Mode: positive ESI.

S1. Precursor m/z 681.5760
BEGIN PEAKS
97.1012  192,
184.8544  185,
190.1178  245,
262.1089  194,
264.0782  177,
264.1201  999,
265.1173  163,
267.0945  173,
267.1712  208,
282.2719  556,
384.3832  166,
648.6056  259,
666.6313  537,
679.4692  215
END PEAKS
Best ion formula, uncertain: C40H77N2O6+. This scan alone may not settle the call. Some main peaks are unassigned, so the spectrum may be mixed. RT 573 s.

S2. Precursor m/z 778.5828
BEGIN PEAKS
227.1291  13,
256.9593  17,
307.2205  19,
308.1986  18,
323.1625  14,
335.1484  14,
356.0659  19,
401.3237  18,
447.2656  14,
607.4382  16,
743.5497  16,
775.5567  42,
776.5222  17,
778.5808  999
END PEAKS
The ion is C43H81NNaO9+. Another ion of the same compound would help confirm this. RT 557 s.

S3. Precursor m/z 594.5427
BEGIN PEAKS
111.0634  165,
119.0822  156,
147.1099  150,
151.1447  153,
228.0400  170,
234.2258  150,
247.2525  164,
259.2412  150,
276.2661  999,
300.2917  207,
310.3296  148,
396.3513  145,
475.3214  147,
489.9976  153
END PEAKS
Best ion formula, uncertain: C37H72NO4+. Some main peaks are unassigned, so the spectrum may be mixed. RT 601 s.

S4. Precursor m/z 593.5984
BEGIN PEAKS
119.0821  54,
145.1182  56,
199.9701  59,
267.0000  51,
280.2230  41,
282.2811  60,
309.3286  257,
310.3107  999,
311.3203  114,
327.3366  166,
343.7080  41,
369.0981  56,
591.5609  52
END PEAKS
[M+H]+ of C38H76N2O2; probably CCCCCCCCCCCCCCCCCC(=O)NCCNC(=O)CCCCCCCCCCCCCCCCC or a near isomer. Likely class: Fatty Acyls. RT 576 s.
Structure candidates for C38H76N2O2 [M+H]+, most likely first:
  CCCCCCCCCCCCCCCCCC(=O)NCCNC(=O)CCCCCCCCCCCCCCCCC, p=0.71
  something else, p=0.29
Assigned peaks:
  327.3366: C20H43N2O+
  310.3107: C20H40NO+
  309.3286: C20H41N2+
  282.2811: C18H36NO+
  119.0821: C4H11N2O2+

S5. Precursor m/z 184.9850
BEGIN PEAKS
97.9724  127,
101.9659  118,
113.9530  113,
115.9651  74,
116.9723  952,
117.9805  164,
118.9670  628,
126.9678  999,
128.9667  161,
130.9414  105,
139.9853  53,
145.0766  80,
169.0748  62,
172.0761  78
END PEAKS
Likely inorganic or metal-containing ion. RT 608 s.

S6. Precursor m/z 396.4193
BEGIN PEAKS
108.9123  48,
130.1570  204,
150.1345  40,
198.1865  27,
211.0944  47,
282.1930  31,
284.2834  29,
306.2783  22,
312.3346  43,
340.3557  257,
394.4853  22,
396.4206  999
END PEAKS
Best ion formula, uncertain: C26H54NO+. RT 590 s.

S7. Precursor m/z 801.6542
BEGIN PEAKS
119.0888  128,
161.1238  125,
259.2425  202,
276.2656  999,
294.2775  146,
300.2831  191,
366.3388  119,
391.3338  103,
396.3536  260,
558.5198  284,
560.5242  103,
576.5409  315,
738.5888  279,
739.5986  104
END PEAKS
Best ion formula, uncertain: C45H89N2O9+. RT 559 s.

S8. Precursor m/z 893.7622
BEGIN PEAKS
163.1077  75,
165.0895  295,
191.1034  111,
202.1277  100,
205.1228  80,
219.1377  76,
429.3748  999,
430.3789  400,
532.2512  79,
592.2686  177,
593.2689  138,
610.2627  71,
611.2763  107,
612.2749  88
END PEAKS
The ion is C58H101O6+. This scan alone may not settle the call. RT 549 s.
Assigned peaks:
  429.3748: C29H49O2+
  219.1377: C14H19O2+
  205.1228: C13H17O2+

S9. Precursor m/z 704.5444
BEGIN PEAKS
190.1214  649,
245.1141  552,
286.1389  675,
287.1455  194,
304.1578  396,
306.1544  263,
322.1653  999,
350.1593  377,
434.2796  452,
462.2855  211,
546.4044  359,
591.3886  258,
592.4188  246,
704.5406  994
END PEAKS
Best ion formula, uncertain: C42H74NO7+. This scan alone may not settle the call. RT 612 s.

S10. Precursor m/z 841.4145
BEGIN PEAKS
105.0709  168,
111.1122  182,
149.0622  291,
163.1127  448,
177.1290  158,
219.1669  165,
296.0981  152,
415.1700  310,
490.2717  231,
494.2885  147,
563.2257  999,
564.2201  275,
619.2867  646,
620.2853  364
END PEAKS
Tentatively CC(C)(C)c1cc(CCC(=O)OCC(COC(=O)CCc2ccc(O)cc2)(COC(=O)CCc2ccc(O)cc2)COC(=O)CCc2ccc(O)cc2)cc(C(C)(C)C)c1O (C49H60O12, [M+H]+). Likely class: Carboxylic acids and derivatives. This scan alone may not settle the call. RT 551 s.
Structure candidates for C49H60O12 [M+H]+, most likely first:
  CC(C)(C)c1cc(CCC(=O)OCC(COC(=O)CCc2ccc(O)cc2)(COC(=O)CCc2ccc(O)cc2)COC(=O)CCc2ccc(O)cc2)cc(C(C)(C)C)c1O, p=0.59
  something else, p=0.41
Assigned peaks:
  620.2853: C32H44O12+•
  619.2867: C36H43O9+
  564.2201: C28H36O12+•
  563.2257: C32H35O9+
  494.2885: C27H42O8+•
  490.2717: C31H38O5+•
  415.1700: C30H23O2+
  163.1127: C11H15O+
  105.0709: C8H9+

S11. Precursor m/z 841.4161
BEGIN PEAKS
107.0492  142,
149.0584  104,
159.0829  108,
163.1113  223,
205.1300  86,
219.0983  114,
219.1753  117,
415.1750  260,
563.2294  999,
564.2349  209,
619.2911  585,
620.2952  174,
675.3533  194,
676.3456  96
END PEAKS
Tentatively CC(C)(C)c1cc(CCC(=O)OCC(COC(=O)CCc2ccc(O)cc2)(COC(=O)CCc2ccc(O)cc2)COC(=O)CCc2ccc(O)cc2)cc(C(C)(C)C)c1O (C49H60O12, [M+H]+). Likely class: Carboxylic acids and derivatives. RT 586 s.
Structure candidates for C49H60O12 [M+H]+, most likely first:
  CC(C)(C)c1cc(CCC(=O)OCC(COC(=O)CCc2ccc(O)cc2)(COC(=O)CCc2ccc(O)cc2)COC(=O)CCc2ccc(O)cc2)cc(C(C)(C)C)c1O, p=0.61
  something else, p=0.39
Assigned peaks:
  675.3533: C40H51O9+ (C9H10O3 lost)
  619.2911: C36H43O9+
  563.2294: C32H35O9+
  415.1750: C23H27O7+
  219.1753: C15H23O+
  163.1113: C11H15O+
  107.0492: C7H7O+

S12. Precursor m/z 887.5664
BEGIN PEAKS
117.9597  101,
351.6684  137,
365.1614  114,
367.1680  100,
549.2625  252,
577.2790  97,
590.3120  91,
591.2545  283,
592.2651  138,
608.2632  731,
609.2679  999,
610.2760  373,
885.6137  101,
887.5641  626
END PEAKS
Best ion formula, uncertain: C55H75N4O6+. Likely class: Tetrapyrroles and derivatives. RT 583 s.
Structure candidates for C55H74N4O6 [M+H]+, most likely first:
  Bacteriochlorophyll B, CC=C1c2cc3[nH]c4c(c3C)C(=O)C(C(=O)OC)c4c3nc(cc4[nH]c(cc(n2)C1C)c(C(C)=O)c4C)C(C)C3CCC(=O)OCC=C(C)CCCC(C)CCCC(C)CCCC(C)C, p=0.15
  C=Cc1c2[nH]c(c1C)C=C1NC(=C3c4[nH]c(c(C)c4C(=O)C3C(=O)OC)C=c3[nH]c(c(C=O)c3CC)=C2)C(CCC(=O)OCC=C(C)CCCC(C)CCCC(C)CCCC(C)C)C1C, p=0.07
  C=Cc1c(C)c2[nH]c1=Cc1[nH]c(c(CC)c1C=O)C=c1[nH]c3c(c1C)C(O)=C(C(=O)OC)C=3C1N=C(C=2)C(C)C1CCC(=O)OCC=C(C)CCCC(C)CCCC(C)CCCC(C)C, p=0.03
  something else, p=0.75
Assigned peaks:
  887.5641: C55H75N4O6+ precursor
  610.2760: C35H38N4O6+•
  609.2679: C35H37N4O6+
  608.2632: C35H36N4O6+•
  592.2651: C37H38NO6+
  577.2790: C35H37N4O4+
  549.2625: C36H37O5+
  365.1614: C20H21N4O3+

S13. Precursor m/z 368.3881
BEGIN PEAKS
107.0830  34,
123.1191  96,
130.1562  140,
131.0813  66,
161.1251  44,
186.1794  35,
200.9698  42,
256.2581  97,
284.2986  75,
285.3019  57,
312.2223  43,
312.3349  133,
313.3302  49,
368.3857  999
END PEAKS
Best ion formula, uncertain: C24H50NO+. This scan alone may not settle the call. RT 557 s.

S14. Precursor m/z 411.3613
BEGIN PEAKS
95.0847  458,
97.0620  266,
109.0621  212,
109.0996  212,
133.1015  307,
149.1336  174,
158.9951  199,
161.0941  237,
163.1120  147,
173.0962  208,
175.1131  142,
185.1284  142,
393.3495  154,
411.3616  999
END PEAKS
Best ion formula, uncertain: C29H47O+. Some main peaks are unassigned, so the spectrum may be mixed. RT 580 s.

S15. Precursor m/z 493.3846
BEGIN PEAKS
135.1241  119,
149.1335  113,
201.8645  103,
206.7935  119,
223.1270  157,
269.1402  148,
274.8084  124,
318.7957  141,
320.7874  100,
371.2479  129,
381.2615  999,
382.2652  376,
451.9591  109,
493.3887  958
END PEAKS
Best ion formula, uncertain: C28H54NaO5+. This scan alone may not settle the call. RT 572 s.

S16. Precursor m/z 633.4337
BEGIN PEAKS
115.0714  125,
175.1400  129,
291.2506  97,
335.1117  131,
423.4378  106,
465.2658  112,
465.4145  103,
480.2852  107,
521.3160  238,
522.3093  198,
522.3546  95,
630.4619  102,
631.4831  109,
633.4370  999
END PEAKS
Best ion formula, uncertain: C35H62NaO8+. This scan alone may not settle the call. RT 557 s.

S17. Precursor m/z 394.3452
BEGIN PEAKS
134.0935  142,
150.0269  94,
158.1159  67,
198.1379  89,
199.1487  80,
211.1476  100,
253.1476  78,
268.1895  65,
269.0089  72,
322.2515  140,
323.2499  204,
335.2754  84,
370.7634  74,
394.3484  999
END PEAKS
Best ion formula, uncertain: C28H44N+. This scan alone may not settle the call. RT 544 s.

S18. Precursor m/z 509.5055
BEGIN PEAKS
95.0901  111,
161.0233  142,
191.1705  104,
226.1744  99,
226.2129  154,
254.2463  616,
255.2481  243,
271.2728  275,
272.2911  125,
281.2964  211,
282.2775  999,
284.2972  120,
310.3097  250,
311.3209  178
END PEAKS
Tentatively N-[2-(tetradecanoylamino)ethyl]hexadecanamide, CCCCCCCCCCCCCCCC(=O)NCCNC(=O)CCCCCCCCCCCCC or a related isomer (C32H64N2O2, [M+H]+). This scan alone may not settle the call. RT 582 s.
Structure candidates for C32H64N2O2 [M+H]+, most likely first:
  N-[2-(tetradecanoylamino)ethyl]hexadecanamide, CCCCCCCCCCCCCCCC(=O)NCCNC(=O)CCCCCCCCCCCCC, p=0.63
  something else, p=0.37
Assigned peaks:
  310.3097: C20H40NO+ (C12H25NO lost)
  284.2972: C18H38NO+
  282.2775: C18H36NO+
  281.2964: C18H37N2+
  271.2728: C16H35N2O+
  254.2463: C16H32NO+

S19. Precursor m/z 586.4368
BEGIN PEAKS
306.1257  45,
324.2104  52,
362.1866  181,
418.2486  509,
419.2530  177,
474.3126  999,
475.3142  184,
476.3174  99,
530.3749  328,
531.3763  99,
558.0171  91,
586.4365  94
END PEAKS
C36H61NO3P+; most likely C36H60NO3P as [M+H]+. No structure assigned. Likely class: Benzene and substituted derivatives. RT 587 s.
Structure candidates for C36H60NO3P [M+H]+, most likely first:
  CCCCN(CCCC)P(=O)(Oc1ccc(C(C)(C)C)cc1C(C)(C)C)Oc1ccc(C(C)(C)C)cc1C(C)(C)C (in silico), p=0.11
  CC(C)(C)c1cc(C(C)(C)C)c(OP(N)(=O)Oc2c(C(C)(C)C)cc(C(C)(C)C)cc2C(C)(C)C)c(C(C)(C)C)c1 (in silico), p=0.03
  something else, p=0.86
Assigned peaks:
  586.4365: C36H61NO3P+ precursor
  530.3749: C32H53NO3P+ (C4H8 lost)
  474.3126: C28H45NO3P+ (C8H16 lost)
  418.2486: C24H37NO3P+ (C12H24 lost)
  362.1866: C20H29NO3P+

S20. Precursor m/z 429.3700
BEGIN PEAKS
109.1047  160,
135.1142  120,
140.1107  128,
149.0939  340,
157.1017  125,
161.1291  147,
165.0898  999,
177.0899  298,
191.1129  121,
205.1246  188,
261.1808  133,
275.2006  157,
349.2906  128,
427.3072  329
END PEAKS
The ion is C29H49O2+. This scan alone may not settle the call. Some main peaks are unassigned, so the spectrum may be mixed. RT 552 s.

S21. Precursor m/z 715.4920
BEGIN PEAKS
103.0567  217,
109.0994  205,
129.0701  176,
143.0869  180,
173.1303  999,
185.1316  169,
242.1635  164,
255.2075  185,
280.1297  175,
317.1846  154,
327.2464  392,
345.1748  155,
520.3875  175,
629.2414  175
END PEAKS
Fragments with one fitting formula: 143.0869 C11H11+, 129.0701 C10H9+. RT 570 s.

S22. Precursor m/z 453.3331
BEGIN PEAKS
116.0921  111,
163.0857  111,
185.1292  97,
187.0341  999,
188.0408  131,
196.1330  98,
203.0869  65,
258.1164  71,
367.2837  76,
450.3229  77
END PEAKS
Best ion formula, uncertain: C28H46NaO3+. Another ion of the same compound would help confirm this. Some main peaks are unassigned, so the spectrum may be mixed. RT 555 s.

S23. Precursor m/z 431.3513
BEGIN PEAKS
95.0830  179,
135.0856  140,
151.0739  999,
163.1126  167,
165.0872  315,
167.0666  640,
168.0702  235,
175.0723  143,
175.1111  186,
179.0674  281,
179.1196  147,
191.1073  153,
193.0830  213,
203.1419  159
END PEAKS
Best ion formula, uncertain: C28H47O3+. Some main peaks are unassigned, so the spectrum may be mixed. RT 555 s.

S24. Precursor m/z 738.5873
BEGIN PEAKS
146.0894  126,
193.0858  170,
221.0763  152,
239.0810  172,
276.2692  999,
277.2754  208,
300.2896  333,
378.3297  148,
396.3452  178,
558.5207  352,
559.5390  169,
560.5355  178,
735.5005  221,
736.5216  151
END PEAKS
Probably HexCer 37:3;O2, C43H79NO8, as [M+H]+. RT 558 s.
Assigned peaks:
  560.5355: C41H68+•
  396.3452: C24H46NO3+
  378.3297: C28H42+•
  300.2896: C18H38NO2+
  276.2692: C19H34N+
  193.0858: C11H13O3+

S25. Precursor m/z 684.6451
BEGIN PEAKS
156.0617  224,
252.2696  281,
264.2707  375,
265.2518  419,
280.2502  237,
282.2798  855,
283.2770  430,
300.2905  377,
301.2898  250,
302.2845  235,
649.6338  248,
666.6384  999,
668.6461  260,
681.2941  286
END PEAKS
A weak lead: Cer 42:0;O4, C42H85NO5, [M+H]+. RT 561 s.

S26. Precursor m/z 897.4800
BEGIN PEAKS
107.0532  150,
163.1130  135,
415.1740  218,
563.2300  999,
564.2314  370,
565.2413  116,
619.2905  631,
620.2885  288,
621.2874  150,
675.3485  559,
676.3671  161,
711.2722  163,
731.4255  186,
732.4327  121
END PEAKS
Best ion formula, uncertain: C53H69O12+. RT 587 s.
Structure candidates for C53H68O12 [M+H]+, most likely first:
  CC(C)(C)c1cc(CCC(=O)OCC(COC(=O)CCc2ccc(O)cc2)(COC(=O)CCc2ccc(O)cc2)COC(=O)CCc2cc(C(C)(C)C)c(O)c(C(C)(C)C)c2)ccc1O (in silico), p=0.14
  something else, p=0.86
Assigned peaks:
  731.4255: C48H59O6+ (C5H10O6 lost)
  675.3485: C40H51O9+
  619.2905: C36H43O9+
  565.2413: C32H37O9+
  563.2300: C32H35O9+
  415.1740: C23H27O7+
  163.1130: C11H15O+

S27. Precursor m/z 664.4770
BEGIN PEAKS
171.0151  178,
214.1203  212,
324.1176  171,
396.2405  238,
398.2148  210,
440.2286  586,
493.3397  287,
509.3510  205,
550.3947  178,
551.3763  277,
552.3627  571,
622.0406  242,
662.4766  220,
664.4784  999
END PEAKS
Best ion formula, uncertain: C38H66NO8+. This scan alone may not settle the call. RT 548 s.
Assigned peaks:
  552.3627: C31H52O8+•
  551.3763: C35H51O5+ (C3H15NO3 lost)
  509.3510: C29H49O7+ (C9H17NO lost)
  493.3397: C28H47NO6+•
  440.2286: C22H34NO8+
  398.2148: C20H32NO7+
  396.2405: C21H34NO6+
  171.0151: C3H7O8+

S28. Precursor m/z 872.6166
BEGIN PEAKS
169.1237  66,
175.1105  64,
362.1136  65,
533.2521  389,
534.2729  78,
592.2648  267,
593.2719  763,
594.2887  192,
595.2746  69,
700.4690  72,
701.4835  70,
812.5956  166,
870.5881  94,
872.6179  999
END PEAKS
Losses from the precursor: C2H4O2 to 812.5956. Fragments with one fitting formula: 169.1237 C10H17O2+. RT 593 s.

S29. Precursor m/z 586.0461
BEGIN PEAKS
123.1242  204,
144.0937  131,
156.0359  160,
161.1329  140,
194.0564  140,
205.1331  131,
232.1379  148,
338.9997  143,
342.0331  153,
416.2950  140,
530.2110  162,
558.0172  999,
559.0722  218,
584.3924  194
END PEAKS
Losses from the precursor: C2H4 to 558.0172. Fragments with one fitting formula: 161.1329 C12H17+. RT 541 s.

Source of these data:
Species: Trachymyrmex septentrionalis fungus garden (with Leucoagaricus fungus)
Mass spectrometer: maXis
Study design: Fungus gardens of the ant Trachymyrmex septentrionalis were collected from colonies at several sites and extracted with dichloromethane-methanol. The study is a survey of fungus garden chemistry by LC-MS/MS, with solvent blanks and standard mixes as controls.
Material: fungus garden
Latitude and longitude as deposited: 30.34 N, 84.25 W
Setting: Florida (colony collection site)
Health: healthy
Extract: dichloromethane-methanol 2:1
Method: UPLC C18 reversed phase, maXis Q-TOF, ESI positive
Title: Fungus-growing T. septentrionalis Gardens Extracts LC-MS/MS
Tags: Trachymyrmex septentrionalis
